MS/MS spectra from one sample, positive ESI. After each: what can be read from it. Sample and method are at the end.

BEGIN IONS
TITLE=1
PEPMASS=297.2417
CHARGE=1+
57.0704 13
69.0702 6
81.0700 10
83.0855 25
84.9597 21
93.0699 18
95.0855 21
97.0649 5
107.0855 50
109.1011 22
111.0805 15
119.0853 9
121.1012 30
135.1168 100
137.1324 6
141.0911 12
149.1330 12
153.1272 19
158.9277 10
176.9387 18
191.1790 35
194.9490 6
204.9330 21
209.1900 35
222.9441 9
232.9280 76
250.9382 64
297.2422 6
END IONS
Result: Best ion formula, uncertain: C18H33O3+. (p = 0.65). Retention 421 s.
Annotated peaks: 297.2422 precursor; 209.1900 C14H25O+ (loss of C4H8O2); 191.1790 C14H23+ (loss of C4H10O3); 153.1272 C10H17O+ (loss of C8H16O2); 149.1330 C11H17+ (loss of C7H16O3); 141.0911 C8H13O2+ (loss of C10H20O); 137.1324 C10H17+ (loss of C8H16O3); 135.1168 C10H15+ (loss of C8H18O3); 121.1012 C9H13+ (loss of C9H20O3); 119.0853 C9H11+ (loss of C9H22O3); 111.0805 C7H11O+ (loss of C11H22O2); 109.1011 C8H13+ (loss of C10H20O3); 107.0855 C8H11+ (loss of C10H22O3); 97.0649 C6H9O+; 95.0855 C7H11+; 93.0699 C7H9+; 83.0855 C6H11+; 81.0700 C6H9+; 69.0702 C5H9+; 57.0704 C4H9+

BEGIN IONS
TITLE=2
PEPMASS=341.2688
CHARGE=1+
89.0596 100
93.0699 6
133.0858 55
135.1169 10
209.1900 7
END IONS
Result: Likely formula C20H36O4 ([M+H]+, ion C20H37O4+). (p = 0.76). Retention 427 s.
Annotated peaks: 209.1900 C14H25O+ (loss of C6H12O3); 135.1169 C10H15+; 93.0699 C7H9+

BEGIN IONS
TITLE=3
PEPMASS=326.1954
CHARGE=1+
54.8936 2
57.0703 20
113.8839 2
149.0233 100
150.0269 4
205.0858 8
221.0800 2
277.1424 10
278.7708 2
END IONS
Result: Likely formula C17H24O5 ([M+NH4]+, ion C17H28NO5+). Likely class: Benzene and substituted derivatives. (p = 0.83). Retention 404 s.
Annotated peaks: 277.1424 C16H21O4+ (loss of CH7NO); 149.0233 C8H5O3+ (loss of C9H23NO2); 57.0703 C4H9+

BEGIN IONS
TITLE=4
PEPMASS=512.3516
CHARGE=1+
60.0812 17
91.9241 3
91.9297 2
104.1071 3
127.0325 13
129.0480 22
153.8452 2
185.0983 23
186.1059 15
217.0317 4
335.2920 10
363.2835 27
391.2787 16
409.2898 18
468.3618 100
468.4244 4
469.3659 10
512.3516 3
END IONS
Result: Likely formula C27H50N3O4S ([M]+, ion C27H50N3O4S+). (p = 0.81). Retention 437 s.
Candidates for C27H50N3O4S [M]+, with the chance of each: CCCCCCCCCCCCCCCCC(Sc1ncc(CC(C(=O)O)[N+](C)(C)C)[nH]1)C(=O)O (in silico) (0.17); something else (0.83)
Annotated peaks: 512.3516 precursor; 468.3618 C26H50N3O2S+ (loss of CO2); 409.2898 C23H41N2O2S+ (loss of C4H9NO2); 391.2787 C23H39N2OS+ (loss of C4H11NO3); 363.2835 C22H39N2S+ (loss of C5H11NO4); 217.0317 C12H9O2S+; 186.1059 C8H16N3S+; 129.0480 C5H9N2S+; 127.0325 C5H7N2S+; 60.0812 C3H10N+

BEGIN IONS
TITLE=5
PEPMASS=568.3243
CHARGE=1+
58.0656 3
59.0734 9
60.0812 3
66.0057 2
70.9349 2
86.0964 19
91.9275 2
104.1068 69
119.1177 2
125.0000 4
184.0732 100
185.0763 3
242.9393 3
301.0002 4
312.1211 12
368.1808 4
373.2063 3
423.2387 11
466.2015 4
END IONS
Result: A weak lead: PC 18:1;O2, C26H50NO10P, [M+H]+. (p = 0.66). Retention 414 s.
Annotated peaks: 423.2387 C23H35O7+ (loss of C3H16NO3P); 312.1211 C11H23NO7P+; 184.0732 C5H15NO4P+; 104.1068 C5H14NO+; 86.0964 C5H12N+

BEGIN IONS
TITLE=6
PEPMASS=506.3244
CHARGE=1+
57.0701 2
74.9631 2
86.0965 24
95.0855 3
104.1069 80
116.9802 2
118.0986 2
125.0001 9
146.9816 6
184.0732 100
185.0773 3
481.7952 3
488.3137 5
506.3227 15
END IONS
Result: Likely formula C25H48NO7P ([M+H]+, ion C25H49NO7P+). Likely class: Glycerophospholipids. (p = 0.98). Retention 426 s.
Annotated peaks: 506.3227 precursor; 488.3137 C25H47NO6P+ (loss of H2O); 184.0732 C5H15NO4P+; 125.0001 C2H6O4P+; 104.1069 C5H14NO+; 86.0965 C5H12N+

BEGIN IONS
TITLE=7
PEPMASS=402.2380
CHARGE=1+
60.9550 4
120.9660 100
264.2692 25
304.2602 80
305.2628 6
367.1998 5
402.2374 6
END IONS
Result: The ion is C18H38NNaO5P+. Much of the strong signal is not assigned to this ion. Retention 413 s.

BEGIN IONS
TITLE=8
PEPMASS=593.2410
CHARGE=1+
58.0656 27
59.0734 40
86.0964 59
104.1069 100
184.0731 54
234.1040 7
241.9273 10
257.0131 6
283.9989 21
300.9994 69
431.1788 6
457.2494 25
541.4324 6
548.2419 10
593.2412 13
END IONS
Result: Low-mass fragments fit 104.1069 C5H14NO+, 86.0964 C5H12N+, 58.0656 C3H8N+. Often a marker: 104.1069 (choline); isomers are possible. Retention 430 s.

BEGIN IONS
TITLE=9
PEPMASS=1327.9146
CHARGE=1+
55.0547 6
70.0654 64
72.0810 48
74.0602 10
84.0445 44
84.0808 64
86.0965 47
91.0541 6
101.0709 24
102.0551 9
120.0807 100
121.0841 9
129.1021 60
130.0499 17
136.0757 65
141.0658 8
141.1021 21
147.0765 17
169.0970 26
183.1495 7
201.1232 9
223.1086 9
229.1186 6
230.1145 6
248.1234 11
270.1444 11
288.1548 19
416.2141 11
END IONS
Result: Low-mass fragments fit 169.0970 C8H13N2O2+, 147.0765 C5H11N2O3+, 141.1021 C7H13N2O+, 141.0658 C6H9N2O2+, 136.0757 C8H10NO+, 130.0499 C5H8NO3+, 129.1021 C6H13N2O+, 120.0807 C8H10N+, 102.0551 C4H8NO2+, 101.0709 C4H9N2O+, 91.0541 C7H7+, 86.0965 C5H12N+, 84.0808 C5H10N+, 84.0445 C4H6NO+, 74.0602 C3H8NO+, 72.0810 C4H10N+, 70.0654 C4H8N+, 55.0547 C4H7+. Often a marker: 136.0757 (tyrosine immonium), 120.0807 (phenylalanine immonium), 86.0965 (leucine or isoleucine immonium); isomers are possible. Retention 411 s.

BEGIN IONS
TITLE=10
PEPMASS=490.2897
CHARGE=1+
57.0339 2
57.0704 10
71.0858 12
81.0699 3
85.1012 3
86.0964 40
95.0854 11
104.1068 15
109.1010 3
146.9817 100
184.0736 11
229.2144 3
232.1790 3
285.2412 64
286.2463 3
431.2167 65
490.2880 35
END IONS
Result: A weak lead: LPC 14:0, C22H46NO7P, [M+Na]+. (p = 0.67). Retention 410 s.
Annotated peaks: 490.2880 precursor; 431.2167 C19H37NaO7P+ (loss of C3H9N); 285.2412 C17H33O3+; 146.9817 C2H5NaO4P+; 104.1068 C5H14NO+; 95.0854 C7H11+; 86.0964 C5H12N+; 71.0858 C5H11+; 57.0704 C4H9+

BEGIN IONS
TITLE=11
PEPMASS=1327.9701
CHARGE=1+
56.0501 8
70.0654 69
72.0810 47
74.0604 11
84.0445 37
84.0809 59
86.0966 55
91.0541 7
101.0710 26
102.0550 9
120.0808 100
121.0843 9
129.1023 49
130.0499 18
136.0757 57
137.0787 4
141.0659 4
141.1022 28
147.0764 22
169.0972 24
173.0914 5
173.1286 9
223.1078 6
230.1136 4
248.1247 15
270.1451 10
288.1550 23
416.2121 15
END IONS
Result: Low-mass fragments fit 173.1286 C8H17N2O2+, 173.0914 C7H13N2O3+, 169.0972 C8H13N2O2+, 147.0764 C5H11N2O3+, 141.1022 C7H13N2O+, 136.0757 C8H10NO+, 130.0499 C5H8NO3+, 129.1023 C6H13N2O+, 120.0808 C8H10N+, 102.0550 C4H8NO2+, 101.0710 C4H9N2O+, 91.0541 C7H7+, 86.0966 C5H12N+, 84.0809 C5H10N+, 84.0445 C4H6NO+, 74.0604 C3H8NO+, 72.0810 C4H10N+, 70.0654 C4H8N+, 56.0501 C3H6N+. Often a marker: 136.0757 (tyrosine immonium), 120.0808 (phenylalanine immonium), 86.0966 (leucine or isoleucine immonium); isomers are possible. Retention 419 s.

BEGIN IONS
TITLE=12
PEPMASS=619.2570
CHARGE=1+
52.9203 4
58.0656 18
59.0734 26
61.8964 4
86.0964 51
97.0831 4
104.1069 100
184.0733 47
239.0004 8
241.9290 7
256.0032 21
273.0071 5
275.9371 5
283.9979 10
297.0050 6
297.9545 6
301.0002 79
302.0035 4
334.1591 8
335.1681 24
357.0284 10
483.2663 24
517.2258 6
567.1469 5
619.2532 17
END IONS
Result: Low-mass fragments fit 104.1069 C5H14NO+, 86.0964 C5H12N+, 58.0656 C3H8N+. Often a marker: 104.1069 (choline); isomers are possible. Retention 436 s.

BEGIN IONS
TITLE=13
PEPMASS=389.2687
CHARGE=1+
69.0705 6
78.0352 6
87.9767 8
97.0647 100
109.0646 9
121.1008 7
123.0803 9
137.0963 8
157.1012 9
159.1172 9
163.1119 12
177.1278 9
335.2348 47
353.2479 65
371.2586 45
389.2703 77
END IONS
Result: Likely 7alpha-hydroxy-3-oxochol-4-en-24-oate, CC(CCC(=O)O)C1CCC2C3C(O)CC4=CC(=O)CCC4(C)C3CCC12C or a close isomer (C24H36O4, [M+H]+). (p = 0.78). Retention 409 s.
Candidates for C24H36O4 [M+H]+, with the chance of each: 7alpha-hydroxy-3-oxochol-4-en-24-oate, CC(CCC(=O)O)C1CCC2C3C(O)CC4=CC(=O)CCC4(C)C3CCC12C (0.42); 6beta-Hydroxy-3-oxochol-4-en-24-oic Acid, CC(CCC(=O)O)C1CCC2C3CC(O)C4=CC(=O)CCC4(C)C3CCC12C (0.05); CC(CCC(=O)O)C1CCC2C3CCC4=CC(=O)CCC4(C)C3(O)CCC12C (0.04); something else (0.49)
Annotated peaks: 389.2703 precursor; 371.2586 C24H35O3+ (loss of H2O); 353.2479 C24H33O2+ (loss of 2 H2O); 177.1278 C12H17O+; 163.1119 C11H15O+; 159.1172 C12H15+; 157.1012 C12H13+; 137.0963 C9H13O+; 123.0803 C8H11O+; 121.1008 C9H13+; 109.0646 C7H9O+; 97.0647 C6H9O+; 69.0705 C5H9+

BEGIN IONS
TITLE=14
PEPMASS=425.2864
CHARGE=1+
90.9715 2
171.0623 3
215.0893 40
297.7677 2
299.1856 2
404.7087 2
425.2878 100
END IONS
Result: Best ion formula, uncertain: C22H42NaO6+. (p = 0.62). Retention 426 s.
Candidates for C22H42O6 [M+Na]+, with the chance of each: Span 40, CCCCCCCCCCCCCCCC(=O)OCC(O)C1OCC(O)C1O (0.14); something else (0.86)
Annotated peaks: 425.2878 precursor; 299.1856 C16H27O5+ (loss of C6H15NaO); 215.0893 C8H16NaO5+; 171.0623 C6H12NaO4+

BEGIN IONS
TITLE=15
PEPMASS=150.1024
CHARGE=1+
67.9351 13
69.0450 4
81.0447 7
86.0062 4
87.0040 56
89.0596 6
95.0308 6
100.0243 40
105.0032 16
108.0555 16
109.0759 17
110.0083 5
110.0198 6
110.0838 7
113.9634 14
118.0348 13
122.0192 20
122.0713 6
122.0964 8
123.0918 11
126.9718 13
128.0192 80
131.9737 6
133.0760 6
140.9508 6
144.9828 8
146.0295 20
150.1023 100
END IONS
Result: Best ion formula, uncertain: C8H12N3+. The call may need more than this one scan. Retention 407 s.

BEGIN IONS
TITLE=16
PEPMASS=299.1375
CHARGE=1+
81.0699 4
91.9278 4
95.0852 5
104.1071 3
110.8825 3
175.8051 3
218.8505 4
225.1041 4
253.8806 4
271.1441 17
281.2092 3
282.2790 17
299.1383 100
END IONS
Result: Low-mass fragments fit 104.1071 C5H14NO+, 95.0852 C7H11+, 81.0699 C6H9+. Often a marker: 104.1071 (choline); isomers are possible. Retention 429 s.

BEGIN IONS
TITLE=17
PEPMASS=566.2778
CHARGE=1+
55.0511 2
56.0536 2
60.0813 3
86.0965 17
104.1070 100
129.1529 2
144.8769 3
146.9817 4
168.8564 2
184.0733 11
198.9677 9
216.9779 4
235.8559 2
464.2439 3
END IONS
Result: Low-mass fragments fit 104.1070 C5H14NO+, 86.0965 C5H12N+. Often a marker: 104.1070 (choline); isomers are possible. Retention 434 s.

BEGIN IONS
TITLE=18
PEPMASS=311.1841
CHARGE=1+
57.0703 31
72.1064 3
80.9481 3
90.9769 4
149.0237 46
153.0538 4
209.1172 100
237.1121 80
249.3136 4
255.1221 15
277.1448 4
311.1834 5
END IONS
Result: Likely formula C17H26O5 ([M+H]+, ion C17H27O5+). (p = 0.79). Retention 405 s.
Annotated peaks: 311.1834 precursor; 255.1221 C13H19O5+ (loss of C4H8); 237.1121 C13H17O4+ (loss of C4H10O); 209.1172 C12H17O3+ (loss of C5H10O2); 153.0538 C8H9O3+ (loss of C9H18O2); 149.0237 C8H5O3+ (loss of C9H22O2); 57.0703 C4H9+

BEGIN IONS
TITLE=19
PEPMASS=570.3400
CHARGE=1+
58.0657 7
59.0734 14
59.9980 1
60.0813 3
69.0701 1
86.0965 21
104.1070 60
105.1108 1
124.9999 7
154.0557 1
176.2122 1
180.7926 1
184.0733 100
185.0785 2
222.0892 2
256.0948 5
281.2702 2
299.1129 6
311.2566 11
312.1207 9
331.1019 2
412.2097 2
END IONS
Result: Low-mass fragments fit 104.1070 C5H14NO+, 86.0965 C5H12N+, 58.0657 C3H8N+. Often a marker: 104.1070 (choline); isomers are possible. Candidate ion formulas, none certain: C26H53NO10P+ (score 0.33, explains 92%). Retention 435 s.

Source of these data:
Source: Homo sapiens
MS platform: Q Exactive
Dose: dilution factor 1
Extract: 80% ethanol
Material: serum (NIST SRM 1950)
Method: C18 Polar column, Q Exactive, LC-MS/MS
Project: NIST 1950 Serum SRM serial dilution analyzed with Feature Based Molecular Networking
Accession: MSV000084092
